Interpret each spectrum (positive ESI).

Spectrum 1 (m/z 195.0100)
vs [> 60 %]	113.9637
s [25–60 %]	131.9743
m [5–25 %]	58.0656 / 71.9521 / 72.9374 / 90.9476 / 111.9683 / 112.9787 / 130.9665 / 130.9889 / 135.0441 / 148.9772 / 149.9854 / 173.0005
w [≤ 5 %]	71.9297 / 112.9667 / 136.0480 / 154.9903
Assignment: Reads as inorganic or metal-containing ion. (p = 0.80). RT 12.1 min.

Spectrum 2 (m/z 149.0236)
vs [> 60 %]	149.0235 [C8H5O3+ precursor]
s [25–60 %]	121.0284 [C7H5O2+]
w [≤ 5 %]	56.0246 / 56.9822 / 68.9958 / 80.9479 / 90.9036 / 105.0334 [C7H5O+] / 121.1018
Assignment: The ion is C8H5O3+. A better scan would help confirm this. (p = 0.97). RT 6.7 min.

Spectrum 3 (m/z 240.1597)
vs [> 60 %]	240.1590 [C13H22NO3+ precursor]
s [25–60 %]	123.1168 [C9H15+]
m [5–25 %]	52.9177 / 76.0396 [C2H6NO2+] / 103.9706 / 137.1320 [C10H17+] / 165.1272 [C11H17O+]
Assignment: C13H22NO3+; most likely C13H21NO3 as [M+H]+. No structure assigned. Class: Carboxylic acids and derivatives. (p = 0.86). RT 4.6 min.

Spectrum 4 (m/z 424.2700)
vs [> 60 %]	260.2009 [C17H26NO+] / 424.2700 [C23H38NO6+ precursor]
m [5–25 %]	174.0395 [C6H8NO5+] / 197.8871 / 219.9019
w [≤ 5 %]	56.0784
Assignment: Ion formula probably C23H38NO6+. A better scan would help confirm this. (p = 0.89). RT 3.5 min.
Chance of each structure for C23H37NO6 [M+H]+: CC(CCCNc1ccc(C(=O)OCC2OCC(O)C(O)C2O)cc1)CC(C)(C)C 0.10; something else 0.90

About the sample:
Species: Mus musculus
MS platform: Q Exactive
Setting: chronic disruption of rhythms
Method: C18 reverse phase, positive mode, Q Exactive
Material: blood plasma
Latitude and longitude as deposited: 40.10 N, 107.25 W
Strain: C57BL/6N
Social defeat: no (home cage control)
Treatment: vehicle (borate-buffered saline)
Time: day 64
Title: ONR Primary - plasma
